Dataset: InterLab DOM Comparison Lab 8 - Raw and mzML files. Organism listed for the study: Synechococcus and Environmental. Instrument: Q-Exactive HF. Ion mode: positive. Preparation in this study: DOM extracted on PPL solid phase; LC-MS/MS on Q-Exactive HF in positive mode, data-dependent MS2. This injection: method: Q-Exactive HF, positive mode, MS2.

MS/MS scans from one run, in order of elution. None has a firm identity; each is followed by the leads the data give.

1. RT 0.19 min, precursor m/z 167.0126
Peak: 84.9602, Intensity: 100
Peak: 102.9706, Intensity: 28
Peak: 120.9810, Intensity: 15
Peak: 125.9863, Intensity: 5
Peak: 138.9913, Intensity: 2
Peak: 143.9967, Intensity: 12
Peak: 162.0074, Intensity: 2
Likely inorganic or metal-containing ion. Estimated probability 0.80.

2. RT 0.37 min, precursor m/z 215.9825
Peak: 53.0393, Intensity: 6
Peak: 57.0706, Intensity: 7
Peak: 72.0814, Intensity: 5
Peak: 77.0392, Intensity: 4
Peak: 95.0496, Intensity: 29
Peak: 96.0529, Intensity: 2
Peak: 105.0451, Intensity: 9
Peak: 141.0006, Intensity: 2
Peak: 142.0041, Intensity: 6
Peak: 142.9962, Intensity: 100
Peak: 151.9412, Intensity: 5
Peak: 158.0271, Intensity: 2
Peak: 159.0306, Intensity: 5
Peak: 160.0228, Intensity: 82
Not annotated.

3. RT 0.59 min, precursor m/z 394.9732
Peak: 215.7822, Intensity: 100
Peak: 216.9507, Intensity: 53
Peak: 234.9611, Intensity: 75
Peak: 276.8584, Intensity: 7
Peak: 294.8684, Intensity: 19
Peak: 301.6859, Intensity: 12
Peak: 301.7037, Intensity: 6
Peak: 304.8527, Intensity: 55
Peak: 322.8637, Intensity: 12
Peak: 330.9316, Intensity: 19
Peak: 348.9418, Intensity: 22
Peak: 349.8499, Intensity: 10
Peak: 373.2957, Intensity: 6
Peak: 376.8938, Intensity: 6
Likely inorganic or metal-containing ion. Estimated probability 0.80.

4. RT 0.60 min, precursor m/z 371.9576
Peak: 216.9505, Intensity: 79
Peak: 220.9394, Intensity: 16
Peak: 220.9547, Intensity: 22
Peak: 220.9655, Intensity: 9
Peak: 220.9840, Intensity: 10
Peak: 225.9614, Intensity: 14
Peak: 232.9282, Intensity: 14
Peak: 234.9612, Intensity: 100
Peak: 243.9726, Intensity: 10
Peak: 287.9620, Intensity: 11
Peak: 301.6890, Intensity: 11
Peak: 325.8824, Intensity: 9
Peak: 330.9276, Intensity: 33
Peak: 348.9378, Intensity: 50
Likely inorganic or metal-containing ion. Estimated probability 0.80.

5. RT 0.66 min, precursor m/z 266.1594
Peak: 73.0291, Intensity: 1
Peak: 85.0289, Intensity: 1
Peak: 87.0445, Intensity: 1 C4H7O2+ (C7H17NO4 lost)
Peak: 90.9769, Intensity: 1
Peak: 104.1073, Intensity: 17 C5H14NO+ (C6H10O5 lost)
Peak: 129.9877, Intensity: 1
Peak: 234.0969, Intensity: 1
Peak: 243.0441, Intensity: 2
Peak: 248.1127, Intensity: 1
Peak: 266.1595, Intensity: 100 C11H24NO6+ precursor
[M]+ of C11H24NO6; a weak lead is C[N+](C)(C)CCOC1OC(CO)C(O)C(O)C1O or something close to it. Class: Organooxygen compounds. Estimated probability 0.51.
Chance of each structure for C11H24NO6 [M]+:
- C[N+](C)(C)CCOC1OC(CO)C(O)C(O)C1O 51%
- C[N+](C)(C)CCOCC1OC(O)C(O)C(O)C1O 7%
- none of these 42%

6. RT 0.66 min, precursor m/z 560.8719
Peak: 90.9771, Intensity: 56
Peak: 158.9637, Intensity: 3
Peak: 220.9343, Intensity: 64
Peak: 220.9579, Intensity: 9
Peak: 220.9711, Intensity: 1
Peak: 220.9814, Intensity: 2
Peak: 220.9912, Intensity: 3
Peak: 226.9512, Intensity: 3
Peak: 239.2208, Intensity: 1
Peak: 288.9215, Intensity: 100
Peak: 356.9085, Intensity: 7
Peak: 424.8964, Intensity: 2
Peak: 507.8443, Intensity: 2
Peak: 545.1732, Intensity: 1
Likely inorganic or metal-containing ion. Estimated probability 0.80.

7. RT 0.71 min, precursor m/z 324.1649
Peak: 74.0607, Intensity: 23 C3H8NO+
Peak: 84.0449, Intensity: 10 C4H6NO+
Peak: 84.0813, Intensity: 10 C5H10N+
Peak: 87.0446, Intensity: 10 C4H7O2+
Peak: 98.0604, Intensity: 11 C5H8NO+
Peak: 104.0709, Intensity: 8 C4H10NO2+
Peak: 118.0864, Intensity: 16 C5H12NO2+
Peak: 130.0863, Intensity: 27 C6H12NO2+ (C7H14O6 lost)
Peak: 146.0811, Intensity: 27 C6H12NO3+ (C7H14O5 lost)
Peak: 160.0967, Intensity: 40 C7H14NO3+ (C6H12O5 lost)
Peak: 288.1437, Intensity: 9
Peak: 292.1385, Intensity: 20
Peak: 306.1544, Intensity: 59
Peak: 324.1649, Intensity: 100 C13H26NO8+ precursor
Likely formula C13H25NO8 ([M+H]+, ion C13H26NO8+). Estimated probability 0.91.

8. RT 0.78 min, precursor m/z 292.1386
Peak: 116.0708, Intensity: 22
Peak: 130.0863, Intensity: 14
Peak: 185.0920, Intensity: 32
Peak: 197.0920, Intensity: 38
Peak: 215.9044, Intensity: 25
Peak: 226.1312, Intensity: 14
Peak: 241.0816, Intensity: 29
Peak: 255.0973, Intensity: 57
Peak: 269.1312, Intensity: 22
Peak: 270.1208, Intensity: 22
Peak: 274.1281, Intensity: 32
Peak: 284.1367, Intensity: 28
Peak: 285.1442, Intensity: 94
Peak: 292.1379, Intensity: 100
The ion is C12H22NO7+. This ion alone may not settle the call.

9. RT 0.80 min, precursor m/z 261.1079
Peak: 72.0814, Intensity: 3 C4H10N+ (C6H7NO6 lost)
Peak: 84.0813, Intensity: 3 C5H10N+ (C5H7NO6 lost)
Peak: 146.0811, Intensity: 4 C6H12NO3+ (C4H5NO3 lost)
Peak: 152.0708, Intensity: 2 C8H10NO2+ (C2H7NO4 lost)
Peak: 184.0967, Intensity: 2 C9H14NO3+ (CH3NO3 lost)
Peak: 202.0950, Intensity: 6
Peak: 213.0871, Intensity: 3 C9H13N2O4+ (CH4O2 lost)
Peak: 220.2274, Intensity: 6
Peak: 229.1183, Intensity: 6
Peak: 233.1496, Intensity: 3
Peak: 237.9080, Intensity: 5
Peak: 243.1344, Intensity: 3
Peak: 246.0848, Intensity: 5 C9H14N2O6+•
Peak: 261.1081, Intensity: 100 C10H17N2O6+ precursor
Tentative composition C10H17N2O6+. Estimated probability 0.52.

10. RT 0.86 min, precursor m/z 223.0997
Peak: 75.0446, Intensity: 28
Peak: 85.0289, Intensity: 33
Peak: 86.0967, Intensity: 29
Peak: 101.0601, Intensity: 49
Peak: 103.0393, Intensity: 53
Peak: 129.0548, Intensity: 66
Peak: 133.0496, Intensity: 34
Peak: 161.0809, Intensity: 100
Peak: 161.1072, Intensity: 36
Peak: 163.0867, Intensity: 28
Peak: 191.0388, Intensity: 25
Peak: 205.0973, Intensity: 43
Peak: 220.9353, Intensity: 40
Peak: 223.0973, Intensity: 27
By mass alone: 161.1072 C10H13N2+, 133.0496 C5H9O4+, 103.0393 C4H7O3+, 101.0601 C5H9O2+, 75.0446 C3H7O2+.

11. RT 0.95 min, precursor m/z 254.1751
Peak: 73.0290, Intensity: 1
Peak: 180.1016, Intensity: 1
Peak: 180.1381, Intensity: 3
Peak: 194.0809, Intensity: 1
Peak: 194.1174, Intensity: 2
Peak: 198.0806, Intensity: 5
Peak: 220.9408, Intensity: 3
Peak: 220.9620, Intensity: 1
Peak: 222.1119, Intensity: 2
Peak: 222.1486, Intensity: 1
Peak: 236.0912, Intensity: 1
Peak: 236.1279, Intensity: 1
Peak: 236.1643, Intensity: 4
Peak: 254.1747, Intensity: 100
Tentative composition C14H24NO3+. The call may need more than this one scan.

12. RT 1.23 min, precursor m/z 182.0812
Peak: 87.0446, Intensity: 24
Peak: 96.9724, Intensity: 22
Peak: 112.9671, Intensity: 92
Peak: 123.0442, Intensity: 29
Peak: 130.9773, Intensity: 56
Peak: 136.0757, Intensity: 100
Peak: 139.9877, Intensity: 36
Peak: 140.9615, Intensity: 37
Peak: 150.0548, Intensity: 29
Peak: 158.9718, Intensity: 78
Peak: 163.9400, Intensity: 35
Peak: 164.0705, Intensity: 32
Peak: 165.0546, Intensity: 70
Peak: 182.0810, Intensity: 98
Likely formula C9H11NO3 ([M+H]+, ion C9H12NO3+).

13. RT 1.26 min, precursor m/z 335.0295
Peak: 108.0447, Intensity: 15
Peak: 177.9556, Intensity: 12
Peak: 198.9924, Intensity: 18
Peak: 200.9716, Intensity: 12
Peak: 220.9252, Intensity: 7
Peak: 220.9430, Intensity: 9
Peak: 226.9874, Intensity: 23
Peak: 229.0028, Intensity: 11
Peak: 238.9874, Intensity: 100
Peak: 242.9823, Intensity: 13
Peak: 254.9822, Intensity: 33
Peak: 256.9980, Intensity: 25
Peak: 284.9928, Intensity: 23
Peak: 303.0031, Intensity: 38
Probably not a sample metabolite as such: iron adduct ion, FeC10H17NO8+. Estimated probability 0.84.

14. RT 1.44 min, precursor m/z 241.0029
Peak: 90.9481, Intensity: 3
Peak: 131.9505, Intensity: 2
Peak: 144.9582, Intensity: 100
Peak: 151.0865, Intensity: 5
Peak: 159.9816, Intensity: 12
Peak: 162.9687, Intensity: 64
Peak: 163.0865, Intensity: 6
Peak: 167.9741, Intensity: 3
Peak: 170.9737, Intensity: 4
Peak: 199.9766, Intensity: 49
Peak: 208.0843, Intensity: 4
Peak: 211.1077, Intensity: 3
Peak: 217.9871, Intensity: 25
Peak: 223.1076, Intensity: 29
Likely inorganic or metal-containing ion. Estimated probability 0.80.

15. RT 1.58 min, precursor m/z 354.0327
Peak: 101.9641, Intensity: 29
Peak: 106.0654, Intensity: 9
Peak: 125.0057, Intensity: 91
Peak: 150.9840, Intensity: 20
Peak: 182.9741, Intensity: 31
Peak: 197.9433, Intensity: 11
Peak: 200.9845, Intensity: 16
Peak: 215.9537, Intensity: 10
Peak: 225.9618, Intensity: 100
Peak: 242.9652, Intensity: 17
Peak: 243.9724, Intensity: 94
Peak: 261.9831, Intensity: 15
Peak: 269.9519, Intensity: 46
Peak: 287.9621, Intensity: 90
Likely inorganic or metal-containing ion. Estimated probability 0.80.

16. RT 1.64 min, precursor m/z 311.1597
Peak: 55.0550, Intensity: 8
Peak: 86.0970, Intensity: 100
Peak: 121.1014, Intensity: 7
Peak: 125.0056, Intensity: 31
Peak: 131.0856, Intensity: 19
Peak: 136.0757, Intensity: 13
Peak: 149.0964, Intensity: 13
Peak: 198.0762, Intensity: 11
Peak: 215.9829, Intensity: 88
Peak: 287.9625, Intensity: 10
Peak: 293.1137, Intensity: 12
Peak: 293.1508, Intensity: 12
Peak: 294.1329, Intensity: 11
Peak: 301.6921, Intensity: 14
Precursor loses NH3 to 294.1329, H2O to 293.1508. By mass alone: 149.0964 C10H13O+, 136.0757 C8H10NO+, 131.0856 C10H11+, 121.1014 C9H13+, 86.0970 C5H12N+.

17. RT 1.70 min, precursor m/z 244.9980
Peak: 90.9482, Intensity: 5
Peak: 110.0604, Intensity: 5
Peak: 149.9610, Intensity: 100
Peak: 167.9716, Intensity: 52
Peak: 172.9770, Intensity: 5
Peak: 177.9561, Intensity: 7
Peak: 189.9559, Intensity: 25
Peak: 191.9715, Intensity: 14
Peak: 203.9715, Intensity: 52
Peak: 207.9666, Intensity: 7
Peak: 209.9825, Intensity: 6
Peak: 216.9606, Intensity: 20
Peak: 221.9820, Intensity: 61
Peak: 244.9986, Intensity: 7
Likely inorganic or metal-containing ion. Estimated probability 0.80.

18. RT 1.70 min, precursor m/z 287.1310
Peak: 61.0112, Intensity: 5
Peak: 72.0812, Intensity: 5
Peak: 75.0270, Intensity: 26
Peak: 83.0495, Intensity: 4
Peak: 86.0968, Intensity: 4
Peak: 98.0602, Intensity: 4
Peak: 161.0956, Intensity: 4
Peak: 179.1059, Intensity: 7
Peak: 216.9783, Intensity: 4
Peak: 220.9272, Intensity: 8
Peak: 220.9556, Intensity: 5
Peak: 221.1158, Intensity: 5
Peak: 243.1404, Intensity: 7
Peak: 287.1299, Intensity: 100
By mass alone: 98.0602 C5H8NO+, 86.0968 C5H12N+, 83.0495 C5H7O+, 72.0812 C4H10N+.

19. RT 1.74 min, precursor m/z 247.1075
Peak: 86.0969, Intensity: 6
Peak: 88.0397, Intensity: 4 C3H6NO2+ (C10H9NO lost)
Peak: 97.0287, Intensity: 3 C5H5O2+ (C8H10N2O lost)
Peak: 127.0390, Intensity: 3 C6H7O3+ (C7H8N2 lost)
Peak: 132.1021, Intensity: 4
Peak: 156.0654, Intensity: 6 C7H10NO3+ (C6H5N lost)
Peak: 201.1018, Intensity: 4 C12H13N2O+ (CH2O2 lost)
Peak: 201.1236, Intensity: 6
Peak: 220.9285, Intensity: 8
Peak: 220.9550, Intensity: 3
Peak: 220.9649, Intensity: 4
Peak: 229.0969, Intensity: 24 C13H13N2O2+ (H2O lost)
Peak: 229.1329, Intensity: 4
Peak: 247.1076, Intensity: 100 C13H15N2O3+ precursor
Likely formula C13H14N2O3 ([M+H]+, ion C13H15N2O3+). Estimated probability 0.78.

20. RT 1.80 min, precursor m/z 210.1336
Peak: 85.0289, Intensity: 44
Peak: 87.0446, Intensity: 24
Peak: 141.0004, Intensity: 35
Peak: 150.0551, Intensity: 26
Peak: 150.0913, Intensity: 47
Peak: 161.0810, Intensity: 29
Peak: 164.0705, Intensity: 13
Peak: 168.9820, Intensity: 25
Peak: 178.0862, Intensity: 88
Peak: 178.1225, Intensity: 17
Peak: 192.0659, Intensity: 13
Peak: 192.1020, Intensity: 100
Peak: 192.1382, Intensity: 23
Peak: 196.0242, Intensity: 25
Tentative composition C8H20NO5+. The call may need more than this one scan.

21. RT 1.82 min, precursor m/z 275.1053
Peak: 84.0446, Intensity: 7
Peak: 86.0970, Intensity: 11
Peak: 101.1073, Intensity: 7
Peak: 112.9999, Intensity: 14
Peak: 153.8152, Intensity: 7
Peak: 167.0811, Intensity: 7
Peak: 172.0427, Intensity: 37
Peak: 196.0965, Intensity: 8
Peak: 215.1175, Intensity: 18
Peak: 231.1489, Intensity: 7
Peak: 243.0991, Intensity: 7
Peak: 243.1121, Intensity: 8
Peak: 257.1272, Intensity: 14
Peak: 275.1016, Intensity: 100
By mass alone: 101.1073 C5H13N2+, 86.0970 C5H12N+, 84.0446 C4H6NO+.

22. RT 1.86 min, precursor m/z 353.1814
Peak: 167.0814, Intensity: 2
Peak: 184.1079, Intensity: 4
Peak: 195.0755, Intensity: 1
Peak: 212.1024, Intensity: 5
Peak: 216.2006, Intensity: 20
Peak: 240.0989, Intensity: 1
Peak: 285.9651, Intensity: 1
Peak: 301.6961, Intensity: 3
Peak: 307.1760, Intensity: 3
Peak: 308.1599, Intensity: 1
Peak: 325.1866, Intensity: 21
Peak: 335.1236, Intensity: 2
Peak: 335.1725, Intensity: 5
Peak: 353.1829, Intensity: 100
The ion is C16H25N4O5+. This scan alone may not settle the call.

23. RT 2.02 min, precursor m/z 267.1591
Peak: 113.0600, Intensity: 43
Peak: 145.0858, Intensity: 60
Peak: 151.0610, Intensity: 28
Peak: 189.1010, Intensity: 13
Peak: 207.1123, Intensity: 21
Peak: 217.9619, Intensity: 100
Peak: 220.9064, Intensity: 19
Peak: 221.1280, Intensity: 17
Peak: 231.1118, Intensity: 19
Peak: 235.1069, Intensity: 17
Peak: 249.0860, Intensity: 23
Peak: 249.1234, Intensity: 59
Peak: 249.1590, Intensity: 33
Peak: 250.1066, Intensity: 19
By mass alone: 145.0858 C7H13O3+, 113.0600 C6H9O2+.

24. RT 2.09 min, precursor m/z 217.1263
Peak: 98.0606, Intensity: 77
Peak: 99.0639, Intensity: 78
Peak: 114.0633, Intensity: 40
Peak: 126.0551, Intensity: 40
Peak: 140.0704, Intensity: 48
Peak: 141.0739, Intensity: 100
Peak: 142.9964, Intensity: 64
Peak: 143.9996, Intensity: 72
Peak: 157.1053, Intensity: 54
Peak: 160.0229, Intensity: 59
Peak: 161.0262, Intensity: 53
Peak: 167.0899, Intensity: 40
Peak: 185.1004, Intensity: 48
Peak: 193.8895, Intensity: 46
Precursor loses CH4O to 185.1004, C2H4O2 to 157.1053.

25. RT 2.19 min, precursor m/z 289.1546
Peak: 71.0498, Intensity: 2
Peak: 99.0445, Intensity: 100 C5H7O2+ (C11H14N2O lost)
Peak: 126.0552, Intensity: 1
Peak: 138.0550, Intensity: 6 C7H8NO2+ (C9H13NO lost)
Peak: 144.0658, Intensity: 1
Peak: 158.1175, Intensity: 1
Peak: 168.0656, Intensity: 2
Peak: 186.0762, Intensity: 1
Peak: 218.2060, Intensity: 2
Peak: 231.0685, Intensity: 6
Tentative composition C16H21N2O3+. Estimated probability 0.89.

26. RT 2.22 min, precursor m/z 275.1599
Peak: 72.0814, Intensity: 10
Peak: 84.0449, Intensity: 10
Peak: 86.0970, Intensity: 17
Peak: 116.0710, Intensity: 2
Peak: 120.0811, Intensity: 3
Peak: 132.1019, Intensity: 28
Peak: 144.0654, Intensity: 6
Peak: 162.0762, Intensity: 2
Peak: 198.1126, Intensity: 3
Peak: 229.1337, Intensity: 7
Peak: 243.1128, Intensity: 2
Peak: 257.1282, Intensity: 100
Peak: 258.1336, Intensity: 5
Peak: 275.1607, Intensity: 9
Likely formula C12H22N2O5 ([M+H]+, ion C12H23N2O5+).

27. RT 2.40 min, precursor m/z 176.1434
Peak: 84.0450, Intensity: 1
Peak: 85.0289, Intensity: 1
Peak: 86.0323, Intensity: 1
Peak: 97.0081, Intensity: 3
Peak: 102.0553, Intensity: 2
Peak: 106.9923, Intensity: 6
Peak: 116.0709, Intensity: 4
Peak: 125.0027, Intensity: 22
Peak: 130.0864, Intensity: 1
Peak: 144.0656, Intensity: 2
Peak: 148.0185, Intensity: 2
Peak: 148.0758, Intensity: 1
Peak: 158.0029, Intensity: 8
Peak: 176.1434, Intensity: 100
No annotation.

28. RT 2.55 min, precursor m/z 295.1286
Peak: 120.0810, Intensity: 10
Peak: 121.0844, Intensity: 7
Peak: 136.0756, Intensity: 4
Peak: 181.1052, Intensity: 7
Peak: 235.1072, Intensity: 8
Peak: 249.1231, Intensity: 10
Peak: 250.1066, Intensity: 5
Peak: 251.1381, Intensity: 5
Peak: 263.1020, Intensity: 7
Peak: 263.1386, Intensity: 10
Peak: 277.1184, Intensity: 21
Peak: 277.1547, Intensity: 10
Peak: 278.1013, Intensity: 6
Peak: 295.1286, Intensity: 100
Likely formula C14H18N2O5 ([M+H]+, ion C14H19N2O5+).

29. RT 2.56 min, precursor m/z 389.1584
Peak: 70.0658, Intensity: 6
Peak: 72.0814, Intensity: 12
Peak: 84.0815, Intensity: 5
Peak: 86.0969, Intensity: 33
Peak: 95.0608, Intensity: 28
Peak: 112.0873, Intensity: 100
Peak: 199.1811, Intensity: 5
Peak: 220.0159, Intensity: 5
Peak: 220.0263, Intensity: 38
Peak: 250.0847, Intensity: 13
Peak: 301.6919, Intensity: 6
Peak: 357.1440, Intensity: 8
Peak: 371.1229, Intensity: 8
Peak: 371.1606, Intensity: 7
By mass alone: 112.0873 C5H10N3+, 95.0608 C5H7N2+, 86.0969 C5H12N+, 72.0814 C4H10N+, 70.0658 C4H8N+.
